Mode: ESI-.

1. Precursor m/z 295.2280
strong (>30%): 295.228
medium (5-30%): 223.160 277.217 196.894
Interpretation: Ion formula C18H31O3-; adduct and structure open. RT 923 s. Energy setting: 30.

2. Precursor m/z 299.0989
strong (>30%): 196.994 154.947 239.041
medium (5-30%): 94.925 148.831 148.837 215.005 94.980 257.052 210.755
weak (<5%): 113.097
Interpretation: Best ion formula, uncertain: C10H19O10-. A better scan would help confirm this. RT 925 s. Energy setting: 30.
Assigned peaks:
113.097 C7H13O-
196.994 C4H5O9-
215.005 C4H7O10- (loss of C6H12)
239.041 C7H11O9- (loss of C3H8O)
257.052 C7H13O10- (loss of C3H6)

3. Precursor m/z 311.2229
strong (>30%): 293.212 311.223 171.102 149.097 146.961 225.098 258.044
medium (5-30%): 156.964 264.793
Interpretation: A weak lead: FA 18:2;O2, C18H32O4, [M-H]-. RT 926 s. Energy setting: 30.
Assigned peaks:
149.097 C10H13O-
171.102 C9H15O3-
293.212 C18H29O3- (loss of H2O)
311.223 C18H31O4- (precursor)

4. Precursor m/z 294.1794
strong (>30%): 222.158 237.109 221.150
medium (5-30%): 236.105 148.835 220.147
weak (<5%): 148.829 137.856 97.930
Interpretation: Ion formula C17H25O4-; adduct and structure open. The selected precursor is its M+1 isotope peak. RT 925 s. Energy setting: 30.

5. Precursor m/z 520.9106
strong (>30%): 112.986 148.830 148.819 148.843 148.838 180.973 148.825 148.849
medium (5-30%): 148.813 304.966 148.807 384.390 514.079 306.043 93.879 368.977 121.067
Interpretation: Likely inorganic or metal-containing ion. A better scan would help confirm this. RT 923 s. Energy setting: 30.

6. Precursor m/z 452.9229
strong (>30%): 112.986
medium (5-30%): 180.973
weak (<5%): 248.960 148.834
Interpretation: Probably not a sample metabolite as such: salt cluster ion, C7H7O14Na6-. RT 926 s. Energy setting: 30.

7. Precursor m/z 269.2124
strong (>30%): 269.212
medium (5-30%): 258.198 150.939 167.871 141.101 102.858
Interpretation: Ion formula C16H29O3-; adduct and structure open. A better scan would help confirm this. Much of the strong signal is not assigned to this ion. RT 923 s. Energy setting: 30.

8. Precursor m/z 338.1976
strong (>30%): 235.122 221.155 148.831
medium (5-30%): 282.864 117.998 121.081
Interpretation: Best ion formula, uncertain: C18H28NO5-. A better scan would help confirm this. RT 924 s. Energy setting: 30.
Assigned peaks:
221.155 C14H21O2-
235.122 C13H17NO3-•

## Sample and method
Organism: Helicoverpa armigera
Acquired on: Thermo Fusion Tribrid Orbitrap
Medium: artificial diet
Time: mid response (12-24 h)
Method: negative mode
Material: whole larvae
Treatment: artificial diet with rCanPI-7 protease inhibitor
This injection: sample source: Mid
Project: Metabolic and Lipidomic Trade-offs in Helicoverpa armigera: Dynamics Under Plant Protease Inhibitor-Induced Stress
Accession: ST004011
